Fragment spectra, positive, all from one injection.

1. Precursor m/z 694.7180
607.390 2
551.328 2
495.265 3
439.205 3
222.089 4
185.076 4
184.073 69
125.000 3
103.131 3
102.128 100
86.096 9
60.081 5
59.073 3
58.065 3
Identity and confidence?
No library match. No formula scored well. Low-mass fragments fit 102.128 C6H16N+, 86.096 C5H12N+, 60.081 C3H10N+. Collision energy 27.5.

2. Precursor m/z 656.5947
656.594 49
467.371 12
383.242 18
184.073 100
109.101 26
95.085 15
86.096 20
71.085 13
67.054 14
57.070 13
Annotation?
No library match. Tentative formulas, best first: C41H79NNaO3+ (score 0.09, explains 82%). Low-mass fragments fit 109.101 C8H13+, 95.085 C7H11+, 86.096 C5H12N+, 71.085 C5H11+, 67.054 C5H7+, 57.070 C4H9+. Collision energy 27.5.

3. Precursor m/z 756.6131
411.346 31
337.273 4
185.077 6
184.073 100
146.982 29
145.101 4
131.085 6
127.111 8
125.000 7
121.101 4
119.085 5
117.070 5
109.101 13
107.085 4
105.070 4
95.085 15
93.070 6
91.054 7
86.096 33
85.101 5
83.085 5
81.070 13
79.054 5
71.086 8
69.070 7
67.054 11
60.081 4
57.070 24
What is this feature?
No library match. No formula scored well. Low-mass fragments fit 131.085 C10H11+, 127.111 C8H15O+, 119.085 C9H11+, 109.101 C8H13+, 95.085 C7H11+, 93.070 C7H9+, 91.054 C7H7+, 86.096 C5H12N+, 85.101 C6H13+, 81.070 C6H9+, 79.054 C6H7+, 71.086 C5H11+, 69.070 C5H9+, 67.054 C5H7+, 57.070 C4H9+. Collision energy 27.5.
